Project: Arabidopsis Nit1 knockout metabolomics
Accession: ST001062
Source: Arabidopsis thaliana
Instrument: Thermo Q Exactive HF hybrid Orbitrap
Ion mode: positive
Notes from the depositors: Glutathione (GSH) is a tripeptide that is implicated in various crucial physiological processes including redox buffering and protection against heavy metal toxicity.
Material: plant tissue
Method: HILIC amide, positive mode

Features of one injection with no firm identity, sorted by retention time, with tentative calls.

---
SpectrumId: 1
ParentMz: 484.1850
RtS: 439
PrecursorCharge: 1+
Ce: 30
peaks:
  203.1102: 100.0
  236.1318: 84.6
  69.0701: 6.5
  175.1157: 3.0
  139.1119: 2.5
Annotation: Candidate ion formulas, none certain: C19H34NO11S+ 0.83. If C19H34NO11S+: peaks explained: 236.1318 C10H22NO3S+, 203.1102 C10H19O2S+, 69.0701 C5H9+. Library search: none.

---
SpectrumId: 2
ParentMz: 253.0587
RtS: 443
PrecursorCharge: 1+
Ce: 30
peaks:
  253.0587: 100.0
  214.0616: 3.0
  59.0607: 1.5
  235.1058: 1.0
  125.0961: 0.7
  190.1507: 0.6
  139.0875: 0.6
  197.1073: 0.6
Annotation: Small ions: 59.0607 C2H7N2+. No confident formula. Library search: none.

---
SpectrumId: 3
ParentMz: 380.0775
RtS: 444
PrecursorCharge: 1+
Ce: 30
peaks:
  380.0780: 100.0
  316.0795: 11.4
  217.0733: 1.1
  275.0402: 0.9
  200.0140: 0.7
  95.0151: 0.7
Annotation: Candidate ion formulas, none certain: C15H19NNaO7S+ 0.13. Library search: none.

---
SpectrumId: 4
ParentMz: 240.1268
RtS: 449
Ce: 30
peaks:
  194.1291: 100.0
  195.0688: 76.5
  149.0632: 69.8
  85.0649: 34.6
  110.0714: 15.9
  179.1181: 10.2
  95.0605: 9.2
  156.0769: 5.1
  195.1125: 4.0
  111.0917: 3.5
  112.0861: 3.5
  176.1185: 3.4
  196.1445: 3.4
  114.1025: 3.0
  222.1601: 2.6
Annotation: Mass differences fit C2H7N to 195.0688, C3H9NO2 to 149.0632. Small ions: 110.0714 C5H8N3+, 95.0605 C5H7N2+. Often a marker: 110.0714 (histidine immonium); isomers are possible. No confident formula. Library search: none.

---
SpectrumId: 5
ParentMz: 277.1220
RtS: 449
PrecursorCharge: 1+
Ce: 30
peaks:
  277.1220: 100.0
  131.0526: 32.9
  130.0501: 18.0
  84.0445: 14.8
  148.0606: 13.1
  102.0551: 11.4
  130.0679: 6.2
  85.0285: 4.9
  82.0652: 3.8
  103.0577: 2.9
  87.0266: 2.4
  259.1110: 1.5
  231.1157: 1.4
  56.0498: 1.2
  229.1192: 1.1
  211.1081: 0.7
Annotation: Likely formula C11H20N2O4S ([M+H]+, ion C11H21N2O4S+). (p = 0.79).
Assigned peaks: 82.0652: C5H8N+ | 84.0445: C4H6NO+ | 85.0285: C4H5O2+ | 87.0266: C4H7S+ | 102.0551: C4H8NO2+ | 130.0501: C5H8NO3+ | 130.0679: C6H12NS+ | 131.0526: C6H11OS+ | 148.0606: C5H10NO4+ | 231.1157: C10H19N2O2S+ (CH2O2 lost) | 259.1110: C11H19N2O3S+ (H2O lost) | 277.1220: C11H21N2O4S+ precursor

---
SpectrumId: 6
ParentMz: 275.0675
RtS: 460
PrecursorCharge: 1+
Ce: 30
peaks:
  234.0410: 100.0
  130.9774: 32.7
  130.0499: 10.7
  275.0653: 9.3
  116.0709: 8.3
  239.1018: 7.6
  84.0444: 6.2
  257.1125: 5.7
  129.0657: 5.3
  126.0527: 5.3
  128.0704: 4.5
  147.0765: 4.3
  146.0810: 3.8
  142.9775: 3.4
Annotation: Small ions: 129.0657 C5H9N2O2+, 84.0444 C4H6NO+. No confident formula. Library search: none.

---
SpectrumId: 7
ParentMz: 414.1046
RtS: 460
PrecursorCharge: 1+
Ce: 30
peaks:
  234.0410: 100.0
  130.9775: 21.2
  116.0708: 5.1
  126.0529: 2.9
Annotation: Mass differences fit C6H12O6 to 234.0410. Small ions: 116.0708 C5H10NO2+. No confident formula. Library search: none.

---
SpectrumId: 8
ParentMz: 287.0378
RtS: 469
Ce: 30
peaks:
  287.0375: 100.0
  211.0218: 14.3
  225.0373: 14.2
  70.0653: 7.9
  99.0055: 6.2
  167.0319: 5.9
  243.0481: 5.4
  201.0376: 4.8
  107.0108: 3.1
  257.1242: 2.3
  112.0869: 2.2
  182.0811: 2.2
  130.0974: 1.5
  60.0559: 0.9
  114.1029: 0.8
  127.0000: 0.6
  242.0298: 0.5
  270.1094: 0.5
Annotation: Mass differences fit CO2 to 243.0481, C3H2O3 to 201.0376. Small ions: 70.0653 C4H8N+. Often a marker: 70.0653 (proline immonium); isomers are possible. No confident formula. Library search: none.

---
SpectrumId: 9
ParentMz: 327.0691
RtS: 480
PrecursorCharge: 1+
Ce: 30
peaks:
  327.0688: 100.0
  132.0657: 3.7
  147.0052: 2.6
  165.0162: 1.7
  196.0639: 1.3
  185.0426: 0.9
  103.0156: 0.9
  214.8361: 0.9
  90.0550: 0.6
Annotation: Likely formula C12H16O9 ([M+Na]+, ion C12H16NaO9+).

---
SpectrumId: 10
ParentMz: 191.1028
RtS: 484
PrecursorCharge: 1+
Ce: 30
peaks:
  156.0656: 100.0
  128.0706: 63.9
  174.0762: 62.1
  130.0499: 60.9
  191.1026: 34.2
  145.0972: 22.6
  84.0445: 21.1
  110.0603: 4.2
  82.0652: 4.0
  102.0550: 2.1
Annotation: Tentatively 5-amino-2-(2-hydroxyethylamino)-5-oxopentanoic acid, NC(=O)CCC(NCCO)C(=O)O (C7H14N2O4, [M+H]+). (p = 0.56).
Possible structures for C7H14N2O4 [M+H]+ (probability): 5-amino-2-(2-hydroxyethylamino)-5-oxopentanoic acid, NC(=O)CCC(NCCO)C(=O)O 56% | not listed 44%
Assigned peaks: 84.0445: C4H6NO+ | 110.0603: C6H8NO+ (CH7NO3 lost) | 128.0706: C6H10NO2+ (CH5NO2 lost) | 130.0499: C5H8NO3+ (C2H7NO lost) | 145.0972: C6H13N2O2+ (CH2O2 lost) | 156.0656: C7H10NO3+ (H2O + NH3 lost) | 174.0762: C7H12NO4+ (NH3 lost) | 191.1026: C7H15N2O4+ precursor

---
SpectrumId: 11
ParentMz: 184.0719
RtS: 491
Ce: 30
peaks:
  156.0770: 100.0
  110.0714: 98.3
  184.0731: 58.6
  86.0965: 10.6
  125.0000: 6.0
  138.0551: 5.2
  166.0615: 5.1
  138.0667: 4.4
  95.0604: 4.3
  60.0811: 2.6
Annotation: Likely 2-formamido-3-(1H-imidazol-5-yl)propanoic acid, O=CNC(Cc1cnc[nH]1)C(=O)O (C7H9N3O3, [M+H]+). (p = 0.75).
Possible structures for C7H9N3O3 [M+H]+ (probability): 2-formamido-3-(1H-imidazol-5-yl)propanoic acid, O=CNC(Cc1cnc[nH]1)C(=O)O 75% | not listed 25%
Assigned peaks: 95.0604: C5H7N2+ (C2H3NO3 lost) | 110.0714: C5H8N3+ histidine immonium | 138.0667: C6H8N3O+ (CH2O2 lost) | 156.0770: C6H10N3O2+ (CO lost) | 166.0615: C7H8N3O2+ (H2O lost) | 184.0731: C7H10N3O3+ precursor

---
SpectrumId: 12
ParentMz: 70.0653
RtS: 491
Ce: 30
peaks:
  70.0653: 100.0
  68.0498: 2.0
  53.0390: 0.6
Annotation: Composition C4H8N+; not identified further.

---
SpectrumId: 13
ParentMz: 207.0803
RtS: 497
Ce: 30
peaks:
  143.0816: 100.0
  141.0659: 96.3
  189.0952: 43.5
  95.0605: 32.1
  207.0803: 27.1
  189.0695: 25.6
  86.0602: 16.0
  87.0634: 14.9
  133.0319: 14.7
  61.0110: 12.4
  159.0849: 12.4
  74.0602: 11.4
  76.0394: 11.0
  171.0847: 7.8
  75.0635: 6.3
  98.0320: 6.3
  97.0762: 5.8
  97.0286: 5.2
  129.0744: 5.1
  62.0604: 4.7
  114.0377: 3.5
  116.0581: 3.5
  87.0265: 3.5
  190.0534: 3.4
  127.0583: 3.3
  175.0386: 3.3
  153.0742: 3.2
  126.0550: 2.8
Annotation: Likely formula C7H14N2O3S ([M+H]+, ion C7H15N2O3S+). (p = 0.77).
Assigned peaks: 61.0110: C2H5S+ | 62.0604: C2H8NO+ | 74.0602: C3H8NO+ | 76.0394: C2H6NO2+ | 86.0602: C4H8NO+ | 95.0605: C5H7N2+ | 97.0286: C5H5O2+ | 97.0762: C5H9N2+ | 133.0319: C5H9O2S+ (C2H6N2O lost) | 141.0659: C6H9N2O2+ (CH6OS lost) | 143.0816: C6H11N2O2+ (CH4OS lost) | 189.0695: C7H13N2O2S+ (H2O lost) | 207.0803: C7H15N2O3S+ precursor

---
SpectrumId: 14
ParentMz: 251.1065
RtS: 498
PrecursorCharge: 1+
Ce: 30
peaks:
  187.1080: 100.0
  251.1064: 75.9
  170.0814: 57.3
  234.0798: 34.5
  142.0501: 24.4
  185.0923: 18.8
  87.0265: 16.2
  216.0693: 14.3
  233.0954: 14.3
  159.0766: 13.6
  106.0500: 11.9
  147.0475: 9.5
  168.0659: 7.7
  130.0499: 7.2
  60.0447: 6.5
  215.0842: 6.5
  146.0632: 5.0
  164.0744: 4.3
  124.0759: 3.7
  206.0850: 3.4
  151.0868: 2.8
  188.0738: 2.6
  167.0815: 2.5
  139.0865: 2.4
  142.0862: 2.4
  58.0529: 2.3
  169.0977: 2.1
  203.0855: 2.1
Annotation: Mass differences fit NH3 to 234.0798, H2O to 233.0954, H2O + NH3 to 216.0693. Small ions: 159.0766 C6H11N2O3+, 130.0499 C5H8NO3+, 106.0500 C3H8NO3+, 60.0447 C2H6NO+. No confident formula. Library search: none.

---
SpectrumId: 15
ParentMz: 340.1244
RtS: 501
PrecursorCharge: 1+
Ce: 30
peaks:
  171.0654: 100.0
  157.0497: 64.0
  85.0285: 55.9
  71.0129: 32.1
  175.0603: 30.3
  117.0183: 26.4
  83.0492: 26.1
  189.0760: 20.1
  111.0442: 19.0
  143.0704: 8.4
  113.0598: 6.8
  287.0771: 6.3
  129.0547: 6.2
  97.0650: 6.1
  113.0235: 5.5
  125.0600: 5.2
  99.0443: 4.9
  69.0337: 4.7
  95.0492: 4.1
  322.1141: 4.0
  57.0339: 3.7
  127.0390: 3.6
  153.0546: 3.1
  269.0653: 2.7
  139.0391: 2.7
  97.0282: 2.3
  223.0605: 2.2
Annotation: Likely formula C12H18O10 ([M+NH4]+, ion C12H22NO10+). (p = 0.76).
Possible structures for C12H18O10 [M+NH4]+ (probability): Lepidimoic acid, CC1OC(O)C(OC2OC(C(=O)O)=CC(O)C2O)C(O)C1O 17% | CC(O)C(O)C(O)C(C=O)OC1OC(C(=O)O)=CC(O)C1O 3% | not listed 80%
Assigned peaks: 69.0337: C4H5O+ | 71.0129: C3H3O2+ | 83.0492: C5H7O+ | 85.0285: C4H5O2+ | 95.0492: C6H7O+ | 97.0650: C6H9O+ | 99.0443: C5H7O2+ | 111.0442: C6H7O2+ | 113.0235: C5H5O3+ | 113.0598: C6H9O2+ | 117.0183: C4H5O4+ | 125.0600: C7H9O2+ | 129.0547: C6H9O3+ | 143.0704: C7H11O3+ | 157.0497: C7H9O4+ | 171.0654: C8H11O4+ | 175.0603: C7H11O5+ | 189.0760: C8H13O5+ | 287.0771: C12H15O8+ (2 H2O + NH3 lost)

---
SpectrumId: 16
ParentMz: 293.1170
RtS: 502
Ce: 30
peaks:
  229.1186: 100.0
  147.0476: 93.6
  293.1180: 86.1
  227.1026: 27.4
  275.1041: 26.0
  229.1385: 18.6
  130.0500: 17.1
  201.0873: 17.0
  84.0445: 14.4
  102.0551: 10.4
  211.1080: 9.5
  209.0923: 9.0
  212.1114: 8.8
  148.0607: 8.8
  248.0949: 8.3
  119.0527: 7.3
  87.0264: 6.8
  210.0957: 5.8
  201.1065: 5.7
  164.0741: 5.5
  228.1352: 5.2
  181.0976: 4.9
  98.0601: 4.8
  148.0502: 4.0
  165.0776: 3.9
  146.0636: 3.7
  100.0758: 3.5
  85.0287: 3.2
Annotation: Small ions: 148.0607 C5H10NO4+, 130.0500 C5H8NO3+, 102.0551 C4H8NO2+, 84.0445 C4H6NO+. No confident formula. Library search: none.

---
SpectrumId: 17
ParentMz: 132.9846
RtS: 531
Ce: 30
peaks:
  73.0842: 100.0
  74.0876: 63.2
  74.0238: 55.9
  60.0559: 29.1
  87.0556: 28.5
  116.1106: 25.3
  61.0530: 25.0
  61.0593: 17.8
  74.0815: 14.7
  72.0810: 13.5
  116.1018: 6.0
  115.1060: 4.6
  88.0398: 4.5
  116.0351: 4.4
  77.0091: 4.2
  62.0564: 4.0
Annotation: No confident formula. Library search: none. The spectrum may be mixed.

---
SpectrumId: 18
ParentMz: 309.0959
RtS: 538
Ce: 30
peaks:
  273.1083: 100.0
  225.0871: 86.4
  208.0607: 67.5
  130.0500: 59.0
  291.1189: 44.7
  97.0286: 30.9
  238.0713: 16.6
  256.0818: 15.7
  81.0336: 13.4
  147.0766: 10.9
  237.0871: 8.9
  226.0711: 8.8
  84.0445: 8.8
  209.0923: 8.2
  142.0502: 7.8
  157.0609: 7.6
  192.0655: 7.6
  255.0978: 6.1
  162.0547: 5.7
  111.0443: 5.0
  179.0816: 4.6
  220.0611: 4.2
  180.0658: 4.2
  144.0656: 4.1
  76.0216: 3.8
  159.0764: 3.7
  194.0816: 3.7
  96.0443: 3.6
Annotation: Small ions: 157.0609 C6H9N2O3+, 147.0766 C5H11N2O3+, 142.0502 C6H8NO3+, 130.0500 C5H8NO3+, 111.0443 C6H7O2+, 97.0286 C5H5O2+, 84.0445 C4H6NO+, 81.0336 C5H5O+. No confident formula. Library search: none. The spectrum may be mixed.

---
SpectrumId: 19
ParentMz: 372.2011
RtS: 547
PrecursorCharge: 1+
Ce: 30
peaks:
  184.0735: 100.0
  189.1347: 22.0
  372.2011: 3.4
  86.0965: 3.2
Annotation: No confident formula. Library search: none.
